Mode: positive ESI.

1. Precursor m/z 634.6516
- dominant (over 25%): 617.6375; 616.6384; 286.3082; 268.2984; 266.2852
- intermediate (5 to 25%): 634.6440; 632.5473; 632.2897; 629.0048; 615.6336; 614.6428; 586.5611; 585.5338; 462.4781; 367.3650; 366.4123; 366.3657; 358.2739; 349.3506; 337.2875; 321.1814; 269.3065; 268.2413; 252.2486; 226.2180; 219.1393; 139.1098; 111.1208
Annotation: Likely formula C42H83NO2 ([M+H]+, ion C42H84NO2+). This scan alone may not settle the call. Elutes at 695 s.
Annotated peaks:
m/z 268.2984 C18H38N+
m/z 286.3082 C18H40NO+
m/z 616.6384 C42H82NO+ (H2O lost)

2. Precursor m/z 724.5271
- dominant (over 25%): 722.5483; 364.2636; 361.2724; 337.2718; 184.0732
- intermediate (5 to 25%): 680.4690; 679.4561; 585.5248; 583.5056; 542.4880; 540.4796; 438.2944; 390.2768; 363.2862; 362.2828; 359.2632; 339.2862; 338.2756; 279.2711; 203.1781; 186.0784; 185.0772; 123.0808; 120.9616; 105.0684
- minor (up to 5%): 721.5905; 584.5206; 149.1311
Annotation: Ion formula C41H75NO7P+; adduct and structure open. This scan alone may not settle the call. Elutes at 668 s.
Annotated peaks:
m/z 105.0684 C8H9+
m/z 123.0808 C8H11O+
m/z 149.1311 C11H17+
m/z 203.1781 C15H23+
m/z 337.2718 C21H37O3+
m/z 339.2862 C21H39O3+
m/z 361.2724 C23H37O3+
m/z 362.2828 C26H36N+
m/z 363.2862 C23H39O3+
m/z 364.2636 C25H34NO+
m/z 438.2944 C21H45NO6P+
m/z 542.4880 C36H64NO2+
m/z 583.5056 C39H67O3+

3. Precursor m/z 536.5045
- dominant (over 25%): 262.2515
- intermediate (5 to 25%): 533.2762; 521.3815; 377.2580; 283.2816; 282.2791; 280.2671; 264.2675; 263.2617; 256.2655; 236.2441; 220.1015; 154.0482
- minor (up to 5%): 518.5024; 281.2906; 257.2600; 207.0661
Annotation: A weak lead: Cer 34:2;O2, C34H65NO3, [M+H]+. This scan alone may not settle the call. Elutes at 687 s.
Annotated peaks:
m/z 262.2515 C18H32N+
m/z 264.2675 C18H34N+
m/z 282.2791 C18H36NO+

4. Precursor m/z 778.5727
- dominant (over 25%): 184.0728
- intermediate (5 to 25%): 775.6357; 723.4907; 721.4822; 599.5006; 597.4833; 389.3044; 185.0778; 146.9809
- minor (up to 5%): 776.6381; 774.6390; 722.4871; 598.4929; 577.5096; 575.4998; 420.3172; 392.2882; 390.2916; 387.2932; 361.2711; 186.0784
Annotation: Likely formula C45H80NO7P ([M+H]+, ion C45H81NO7P+). Elutes at 644 s.
Annotated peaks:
m/z 361.2711 C23H37O3+
m/z 389.3044 C25H41O3+
m/z 599.5006 C39H67O4+

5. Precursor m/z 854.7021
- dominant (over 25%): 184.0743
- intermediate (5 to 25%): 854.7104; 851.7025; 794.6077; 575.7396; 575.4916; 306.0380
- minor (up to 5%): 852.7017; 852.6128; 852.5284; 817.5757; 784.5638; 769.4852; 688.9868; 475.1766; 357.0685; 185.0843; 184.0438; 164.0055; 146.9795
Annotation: Likely formula C50H96NO7P ([M+H]+, ion C50H97NO7P+). This scan alone may not settle the call. Elutes at 695 s.

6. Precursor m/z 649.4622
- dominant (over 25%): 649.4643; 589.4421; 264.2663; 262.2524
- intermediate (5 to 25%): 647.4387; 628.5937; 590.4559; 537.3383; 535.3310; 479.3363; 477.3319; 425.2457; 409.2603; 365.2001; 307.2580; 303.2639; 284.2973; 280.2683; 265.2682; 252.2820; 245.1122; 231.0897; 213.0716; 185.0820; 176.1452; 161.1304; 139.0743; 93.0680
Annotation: Ion formula probably C38H65O8+. This scan alone may not settle the call. Elutes at 673 s.

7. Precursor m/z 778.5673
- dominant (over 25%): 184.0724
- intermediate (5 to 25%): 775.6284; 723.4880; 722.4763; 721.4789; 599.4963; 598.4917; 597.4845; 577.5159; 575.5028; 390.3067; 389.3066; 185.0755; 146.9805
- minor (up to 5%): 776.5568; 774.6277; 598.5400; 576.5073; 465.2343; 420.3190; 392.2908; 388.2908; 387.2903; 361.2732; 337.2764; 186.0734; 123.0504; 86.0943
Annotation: Ion formula probably C45H81NO7P+. Elutes at 687 s.
Annotated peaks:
m/z 361.2732 C23H37O3+
m/z 389.3066 C28H39N+•
m/z 577.5159 C37H69O4+
m/z 599.4963 C39H67O4+

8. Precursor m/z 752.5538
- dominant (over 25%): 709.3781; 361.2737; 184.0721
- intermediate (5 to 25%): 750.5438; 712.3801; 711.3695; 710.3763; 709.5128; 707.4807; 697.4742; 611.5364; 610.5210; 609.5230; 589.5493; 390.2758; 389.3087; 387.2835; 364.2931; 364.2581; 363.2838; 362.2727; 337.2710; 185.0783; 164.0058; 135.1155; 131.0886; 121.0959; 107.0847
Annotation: Ion formula C43H79NO7P+; adduct and structure open. Elutes at 691 s.

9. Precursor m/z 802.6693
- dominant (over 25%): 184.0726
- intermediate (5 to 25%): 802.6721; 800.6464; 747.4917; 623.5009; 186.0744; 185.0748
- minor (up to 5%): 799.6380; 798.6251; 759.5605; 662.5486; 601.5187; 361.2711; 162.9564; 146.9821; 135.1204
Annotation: Ion formula probably C46H93NO7P+. This scan alone may not settle the call. Elutes at 668 s.
Annotated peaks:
m/z 623.5009 C34H72O7P+
m/z 802.6721 C46H93NO7P+ precursor

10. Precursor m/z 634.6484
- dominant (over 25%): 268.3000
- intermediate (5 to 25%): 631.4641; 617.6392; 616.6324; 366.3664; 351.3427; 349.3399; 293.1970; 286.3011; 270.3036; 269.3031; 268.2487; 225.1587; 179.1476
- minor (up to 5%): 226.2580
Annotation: Likely formula C42H83NO2 ([M+H]+, ion C42H84NO2+). This scan alone may not settle the call. Elutes at 663 s.
Annotated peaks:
m/z 268.3000 C18H38N+
m/z 616.6324 C42H82NO+ (H2O lost)

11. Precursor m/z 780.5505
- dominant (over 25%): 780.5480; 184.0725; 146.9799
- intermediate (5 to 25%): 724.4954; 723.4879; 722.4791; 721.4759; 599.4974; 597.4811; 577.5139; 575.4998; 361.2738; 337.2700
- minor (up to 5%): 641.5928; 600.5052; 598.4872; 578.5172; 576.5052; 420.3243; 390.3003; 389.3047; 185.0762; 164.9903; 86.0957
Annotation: Ion formula probably C42H80NNaO8P+. Elutes at 665 s.
Annotated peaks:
m/z 146.9799 C2H5NaO4P+
m/z 389.3047 C25H41O3+
m/z 721.4759 C39H71NaO8P+ (C3H9N lost)
m/z 723.4879 C39H73NaO8P+ (C3H7N lost)
m/z 780.5480 C42H80NNaO8P+ precursor

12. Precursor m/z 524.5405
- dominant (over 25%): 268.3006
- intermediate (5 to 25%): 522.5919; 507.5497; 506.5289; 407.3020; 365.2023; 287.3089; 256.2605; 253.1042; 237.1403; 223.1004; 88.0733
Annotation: Ion formula C34H70NO2+; adduct and structure open. This scan alone may not settle the call. Elutes at 688 s.

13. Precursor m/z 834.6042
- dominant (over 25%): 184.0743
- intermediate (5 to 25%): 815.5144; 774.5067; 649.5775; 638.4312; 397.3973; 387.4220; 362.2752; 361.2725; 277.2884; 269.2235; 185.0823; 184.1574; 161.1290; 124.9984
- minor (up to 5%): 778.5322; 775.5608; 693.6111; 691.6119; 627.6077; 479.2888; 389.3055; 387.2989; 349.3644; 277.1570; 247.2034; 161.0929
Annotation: Likely formula C48H84NO8P ([M+H]+, ion C48H85NO8P+). This scan alone may not settle the call. Elutes at 645 s.
Annotated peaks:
m/z 124.9984 C2H6O4P+
m/z 247.2034 C17H27O+
m/z 269.2235 C20H29+
m/z 277.1570 C20H21O+
m/z 277.2884 C20H37+
m/z 361.2725 C23H37O3+
m/z 387.2989 C22H44O3P+
m/z 479.2888 C27H44O5P+
m/z 775.5608 C46H80O7P+ (C2H5NO lost)

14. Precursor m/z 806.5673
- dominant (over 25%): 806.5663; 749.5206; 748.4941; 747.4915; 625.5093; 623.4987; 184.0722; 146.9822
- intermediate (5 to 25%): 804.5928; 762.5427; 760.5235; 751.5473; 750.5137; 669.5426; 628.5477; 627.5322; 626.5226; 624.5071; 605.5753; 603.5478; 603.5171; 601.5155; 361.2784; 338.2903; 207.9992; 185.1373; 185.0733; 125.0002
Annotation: Likely the lipid PC 38:6 (C46H80NO8P, [M+H]+). Elutes at 693 s.
Annotated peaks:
m/z 207.9992 C5H7NO6P+
m/z 601.5155 C39H69O4+
m/z 627.5322 C41H71O4+
m/z 747.4915 C43H72O8P+ (C3H9N lost)
m/z 751.5473 C43H78NO7P+•
m/z 760.5235 C44H75NO7P+ (C2H6O lost)
m/z 762.5427 C44H77NO7P+ (C2H4O lost)
m/z 806.5663 C46H81NO8P+ precursor

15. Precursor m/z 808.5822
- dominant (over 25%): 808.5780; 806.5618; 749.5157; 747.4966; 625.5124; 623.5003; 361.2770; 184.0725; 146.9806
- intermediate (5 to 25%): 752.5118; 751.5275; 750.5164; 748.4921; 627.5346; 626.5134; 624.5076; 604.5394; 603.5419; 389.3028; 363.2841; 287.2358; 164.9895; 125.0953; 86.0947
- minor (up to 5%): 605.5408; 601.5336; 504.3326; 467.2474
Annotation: Ion formula probably C46H83NO8P+. This scan alone may not settle the call. Elutes at 687 s.

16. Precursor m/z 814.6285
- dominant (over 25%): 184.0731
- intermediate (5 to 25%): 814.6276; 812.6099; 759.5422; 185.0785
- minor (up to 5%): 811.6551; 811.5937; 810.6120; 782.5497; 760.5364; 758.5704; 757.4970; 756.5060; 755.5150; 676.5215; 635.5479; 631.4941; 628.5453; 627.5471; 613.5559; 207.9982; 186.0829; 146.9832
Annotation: Likely formula C46H88NO8P ([M+H]+, ion C46H89NO8P+). Elutes at 674 s.
Annotated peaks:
m/z 207.9982 C5H7NO6P+
m/z 814.6276 C46H89NO8P+ precursor

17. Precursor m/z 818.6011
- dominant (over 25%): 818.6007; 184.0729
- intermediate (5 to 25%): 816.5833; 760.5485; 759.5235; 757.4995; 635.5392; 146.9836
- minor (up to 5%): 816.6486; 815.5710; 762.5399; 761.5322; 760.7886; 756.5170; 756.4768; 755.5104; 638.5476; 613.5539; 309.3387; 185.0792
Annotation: Likely the lipid PC O-40:7 (C48H84NO7P, [M+H]+). Elutes at 661 s.
Annotated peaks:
m/z 146.9836 C4H4O4P+
m/z 613.5539 C41H73O3+
m/z 759.5235 C45H76O7P+ (C3H9N lost)
m/z 818.6007 C48H85NO7P+ precursor

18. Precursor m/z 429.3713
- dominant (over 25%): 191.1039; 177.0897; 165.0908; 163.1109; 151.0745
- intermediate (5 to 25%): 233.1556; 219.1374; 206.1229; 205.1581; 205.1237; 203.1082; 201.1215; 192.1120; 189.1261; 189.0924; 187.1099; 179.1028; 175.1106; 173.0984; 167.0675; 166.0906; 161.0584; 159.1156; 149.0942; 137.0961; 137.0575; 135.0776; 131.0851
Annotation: Ion formula C29H49O2+; adduct and structure open. This scan alone may not settle the call. Elutes at 661 s.
Annotated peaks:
m/z 131.0851 C10H11+
m/z 137.0961 C9H13O+
m/z 151.0745 C9H11O2+
m/z 159.1156 C12H15+
m/z 161.0584 C10H9O2+
m/z 163.1109 C11H15O+
m/z 165.0908 C10H13O2+
m/z 175.1106 C12H15O+
m/z 177.0897 C11H13O2+
m/z 187.1099 C13H15O+
m/z 189.1261 C13H17O+
m/z 205.1581 C14H21O+
m/z 219.1374 C14H19O2+

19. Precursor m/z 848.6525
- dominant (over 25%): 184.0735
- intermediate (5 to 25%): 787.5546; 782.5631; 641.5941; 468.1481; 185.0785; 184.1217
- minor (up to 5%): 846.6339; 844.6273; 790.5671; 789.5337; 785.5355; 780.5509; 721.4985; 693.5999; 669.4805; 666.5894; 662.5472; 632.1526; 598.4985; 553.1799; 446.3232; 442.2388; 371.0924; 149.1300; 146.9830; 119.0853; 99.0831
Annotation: Likely formula C50H90NO7P ([M+H]+, ion C50H91NO7P+). Elutes at 659 s.
Annotated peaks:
m/z 119.0853 C9H11+
m/z 641.5941 C40H82O3P+
m/z 790.5671 C46H81NO7P+ (C4H10 lost)

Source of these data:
Species: Homo sapiens
Instrument: maXis
Method: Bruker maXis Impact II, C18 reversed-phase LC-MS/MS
Clinical group: cystic fibrosis
Extract: ethyl acetate and methanol
Material: sputum
Dataset: Longitudinal CF Sputum Samples
Keywords: Cystic Fibrosis
